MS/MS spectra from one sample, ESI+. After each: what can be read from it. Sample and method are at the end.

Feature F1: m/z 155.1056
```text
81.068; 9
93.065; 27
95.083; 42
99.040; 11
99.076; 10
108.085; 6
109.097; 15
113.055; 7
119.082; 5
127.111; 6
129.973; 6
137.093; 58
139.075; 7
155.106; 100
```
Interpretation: Ion formula C9H15O2+; adduct and structure open. A better scan would help confirm this. Observed at 3.2 min.

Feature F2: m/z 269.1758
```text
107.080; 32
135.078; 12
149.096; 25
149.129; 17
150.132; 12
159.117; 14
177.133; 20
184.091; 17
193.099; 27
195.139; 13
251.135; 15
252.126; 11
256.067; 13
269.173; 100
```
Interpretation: Tentative composition C15H25O4+. A better scan would help confirm this. Observed at 3.2 min.

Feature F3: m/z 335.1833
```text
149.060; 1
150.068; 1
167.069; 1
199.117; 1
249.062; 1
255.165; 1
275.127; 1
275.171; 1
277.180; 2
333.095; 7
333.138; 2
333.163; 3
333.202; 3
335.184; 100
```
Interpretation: Tentative composition C17H28NaO5+. This ion alone may not settle the call. Observed at 3.3 min.

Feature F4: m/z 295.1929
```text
85.060; 12
125.060; 17 = C7H9O2+
127.108; 9
163.110; 13 = C11H15O+
181.122; 10 = C11H17O2+
183.101; 9 = C10H15O3+
183.137; 14 = C11H19O2+
209.117; 100 = C12H17O3+ (C5H10O lost)
232.105; 9
241.121; 10
277.216; 15
278.227; 9
285.055; 11
293.172; 34
```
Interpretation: Tentative composition C17H27O4+. A better scan would help confirm this. Observed at 3.3 min.

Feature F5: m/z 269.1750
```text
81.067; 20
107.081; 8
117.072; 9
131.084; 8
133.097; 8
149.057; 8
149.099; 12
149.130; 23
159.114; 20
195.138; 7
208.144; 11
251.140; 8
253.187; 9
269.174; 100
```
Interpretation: Tentative composition C15H25O4+. Observed at 3.3 min.

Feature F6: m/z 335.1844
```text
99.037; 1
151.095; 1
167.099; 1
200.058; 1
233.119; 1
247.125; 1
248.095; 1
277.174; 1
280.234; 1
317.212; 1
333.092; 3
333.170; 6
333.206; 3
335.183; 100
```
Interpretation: Tentative composition C17H28NaO5+. This ion alone may not settle the call. Observed at 3.3 min.

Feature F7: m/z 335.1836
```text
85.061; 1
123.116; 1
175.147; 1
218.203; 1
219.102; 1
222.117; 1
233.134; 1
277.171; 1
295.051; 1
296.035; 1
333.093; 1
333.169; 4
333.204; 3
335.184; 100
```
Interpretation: Tentative composition C17H28NaO5+. This ion alone may not settle the call. Observed at 3.3 min.

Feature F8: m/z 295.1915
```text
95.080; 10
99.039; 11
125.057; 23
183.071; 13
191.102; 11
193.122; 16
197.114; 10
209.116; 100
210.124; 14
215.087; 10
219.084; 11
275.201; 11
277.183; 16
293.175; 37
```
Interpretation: Ion formula C17H27O4+; adduct and structure open. A better scan would help confirm this. Observed at 3.3 min.

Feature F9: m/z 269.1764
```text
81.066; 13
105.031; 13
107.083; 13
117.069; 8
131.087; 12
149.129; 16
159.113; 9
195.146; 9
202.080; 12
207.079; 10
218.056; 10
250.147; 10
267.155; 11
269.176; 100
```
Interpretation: Ion formula C15H25O4+; adduct and structure open. A better scan would help confirm this. Observed at 3.3 min.

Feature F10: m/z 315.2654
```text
149.058; 38 = C9H9O2+
212.201; 100 = C13H26NO+
213.204; 24
315.268; 7
```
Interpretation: Tentatively carboxymethyl-[3-(decanoylamino)propyl]-dimethylazanium, CCCCCCCCCC(=O)NCCC[N+](C)(C)CC(=O)O (C17H34N2O3, [M+H]+). A better scan would help confirm this. Observed at 3.3 min.
Chance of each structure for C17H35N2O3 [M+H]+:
  carboxymethyl-[3-(decanoylamino)propyl]-dimethylazanium, CCCCCCCCCC(=O)NCCC[N+](C)(C)CC(=O)O, p=0.68
  not listed, p=0.32

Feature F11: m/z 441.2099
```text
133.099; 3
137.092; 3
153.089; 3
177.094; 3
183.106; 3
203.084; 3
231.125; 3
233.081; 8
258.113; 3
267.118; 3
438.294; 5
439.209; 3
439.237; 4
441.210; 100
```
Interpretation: Ion formula C20H34NaO9+; adduct and structure open. A better scan would help confirm this. Observed at 3.3 min.

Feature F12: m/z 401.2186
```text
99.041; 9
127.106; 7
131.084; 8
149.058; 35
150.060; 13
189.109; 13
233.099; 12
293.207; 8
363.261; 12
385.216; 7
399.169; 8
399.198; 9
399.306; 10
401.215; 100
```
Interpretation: Tentative composition C20H33O8+. This ion alone may not settle the call. Observed at 3.3 min.

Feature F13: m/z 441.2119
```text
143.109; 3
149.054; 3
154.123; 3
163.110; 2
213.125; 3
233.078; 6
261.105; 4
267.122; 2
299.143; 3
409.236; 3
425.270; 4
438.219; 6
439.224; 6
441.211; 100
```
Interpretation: Tentative composition C20H34NaO9+. A better scan would help confirm this. Observed at 3.3 min.

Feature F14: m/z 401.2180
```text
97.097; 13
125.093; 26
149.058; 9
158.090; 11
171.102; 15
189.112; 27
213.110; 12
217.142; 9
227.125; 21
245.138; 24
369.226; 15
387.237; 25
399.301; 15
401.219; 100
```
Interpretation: Tentative composition C20H33O8+. This ion alone may not settle the call. Observed at 3.4 min.

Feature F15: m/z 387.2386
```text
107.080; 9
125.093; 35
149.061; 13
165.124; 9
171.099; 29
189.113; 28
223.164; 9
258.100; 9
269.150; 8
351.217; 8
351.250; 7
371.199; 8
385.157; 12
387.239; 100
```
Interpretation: Ion formula C20H35O7+; adduct and structure open. This ion alone may not settle the call. Observed at 3.4 min.

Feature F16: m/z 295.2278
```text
81.067; 8
97.098; 8
99.079; 17 = C6H11O+
125.094; 11 = C8H13O+
151.110; 15 = C10H15O+
161.131; 11 = C12H17+
163.112; 9 = C11H15O+
189.113; 10
241.197; 10
249.223; 8
259.205; 12 = C18H27O+ (2 H2O lost)
277.216; 100 = C18H29O2+ (H2O lost)
278.220; 28
295.226; 54 = C18H31O3+ precursor
```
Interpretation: Ion formula C18H31O3+; adduct and structure open. A better scan would help confirm this. Observed at 3.4 min.

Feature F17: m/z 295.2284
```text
99.075; 23
133.099; 15 = C10H13+
149.126; 14
151.110; 57 = C10H15O+
161.134; 23
179.143; 21 = C12H19O+
189.111; 15
207.137; 14 = C13H19O2+ (C5H12O lost)
249.221; 19 = C17H29O+ (CH2O2 lost)
259.205; 24 = C18H27O+ (2 H2O lost)
277.177; 15
277.217; 100 = C18H29O2+ (H2O lost)
278.221; 38
295.228; 78 = C18H31O3+ precursor
```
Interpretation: Tentative composition C18H31O3+. Observed at 3.4 min.

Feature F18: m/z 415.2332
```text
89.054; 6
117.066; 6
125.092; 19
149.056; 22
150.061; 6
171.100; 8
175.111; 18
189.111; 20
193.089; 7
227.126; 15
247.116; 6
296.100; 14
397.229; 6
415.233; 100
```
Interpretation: Ion formula C21H35O8+; adduct and structure open. This ion alone may not settle the call. Observed at 3.5 min.

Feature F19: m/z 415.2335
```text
89.056; 16
97.088; 8
149.058; 90 = C9H9O2+
150.061; 13
153.089; 13 = C9H13O2+
171.101; 16 = C9H15O3+
175.114; 21
189.112; 20 = C9H17O4+
193.085; 32 = C11H13O3+
203.089; 12 = C9H15O5+
227.129; 25
247.125; 8
296.107; 12
415.233; 100 = C21H35O8+ precursor
```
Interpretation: Ion formula C21H35O8+; adduct and structure open. A better scan would help confirm this. Observed at 3.5 min.

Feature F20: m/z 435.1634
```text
125.094; 4 = C6H14NaO+
171.100; 5
189.111; 6 = C9H17O4+
227.128; 32 = C12H19O4+
228.131; 4
235.134; 3 = C14H19O3+
245.138; 21 = C12H21O5+
246.140; 3
377.158; 8
397.224; 9
398.227; 3
415.235; 31
416.236; 8
435.164; 100 = C20H28NaO9+ precursor
```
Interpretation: Tentative composition C20H28NaO9+. A better scan would help confirm this. Observed at 3.5 min.

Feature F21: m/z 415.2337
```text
89.054; 6
97.098; 8
125.094; 19 = C8H13O+
149.058; 24 = C9H9O2+
171.101; 22 = C9H15O3+
175.115; 5
189.112; 23 = C9H17O4+
193.084; 6 = C11H13O3+
203.093; 6
227.127; 15 = C12H19O4+
235.130; 5 = C14H19O3+
247.119; 5 = C11H19O6+
397.225; 5
415.233; 100 = C21H35O8+ precursor
```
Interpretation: Tentative composition C21H35O8+. Observed at 3.5 min.

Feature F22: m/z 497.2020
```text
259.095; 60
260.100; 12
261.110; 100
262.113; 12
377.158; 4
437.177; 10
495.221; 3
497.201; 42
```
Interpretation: Tentative composition C22H34NaO11+. A better scan would help confirm this. Observed at 3.5 min.

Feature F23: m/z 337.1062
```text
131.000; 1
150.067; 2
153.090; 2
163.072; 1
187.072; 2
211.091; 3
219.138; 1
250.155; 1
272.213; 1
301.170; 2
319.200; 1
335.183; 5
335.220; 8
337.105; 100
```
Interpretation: Tentative composition C18H18NaO5+. This ion alone may not settle the call. Observed at 3.5 min.

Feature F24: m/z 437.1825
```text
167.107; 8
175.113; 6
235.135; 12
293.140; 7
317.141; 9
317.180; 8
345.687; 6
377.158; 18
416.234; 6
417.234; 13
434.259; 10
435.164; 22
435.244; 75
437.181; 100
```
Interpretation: Tentative composition C20H30NaO9+. A better scan would help confirm this. Observed at 3.5 min.

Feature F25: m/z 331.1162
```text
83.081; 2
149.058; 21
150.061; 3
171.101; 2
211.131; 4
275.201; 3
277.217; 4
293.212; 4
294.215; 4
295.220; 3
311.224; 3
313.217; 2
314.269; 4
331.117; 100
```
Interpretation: Tentative composition C16H20NaO6+. A better scan would help confirm this. Observed at 3.5 min.

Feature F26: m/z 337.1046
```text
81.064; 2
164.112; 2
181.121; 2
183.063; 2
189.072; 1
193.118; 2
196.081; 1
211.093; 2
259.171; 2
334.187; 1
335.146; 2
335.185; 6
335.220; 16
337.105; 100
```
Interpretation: Tentative composition C18H18NaO5+. This ion alone may not settle the call. Observed at 3.5 min.

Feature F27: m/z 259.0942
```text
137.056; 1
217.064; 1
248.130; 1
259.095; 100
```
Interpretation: Ion formula C13H16NaO4+; adduct and structure open. This ion alone may not settle the call. Observed at 3.5 min.

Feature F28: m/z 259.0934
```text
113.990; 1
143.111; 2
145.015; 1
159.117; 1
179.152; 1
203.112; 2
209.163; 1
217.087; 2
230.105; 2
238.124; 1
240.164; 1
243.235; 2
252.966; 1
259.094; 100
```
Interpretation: Tentative composition C13H16NaO4+. A better scan would help confirm this. Observed at 3.6 min.

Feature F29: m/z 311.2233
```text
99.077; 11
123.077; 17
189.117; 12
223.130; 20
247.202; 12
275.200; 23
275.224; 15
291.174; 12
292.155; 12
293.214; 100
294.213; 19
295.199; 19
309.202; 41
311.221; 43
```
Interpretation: Ion formula C18H31O4+; adduct and structure open. A better scan would help confirm this. Observed at 3.6 min.

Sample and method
Sample origin: Homo sapiens
MS platform: maXis
Study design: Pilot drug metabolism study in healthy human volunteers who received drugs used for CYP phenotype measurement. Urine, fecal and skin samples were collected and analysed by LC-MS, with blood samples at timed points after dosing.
Clinical group: healthy
Material: skin
Title: DrugMetabolism
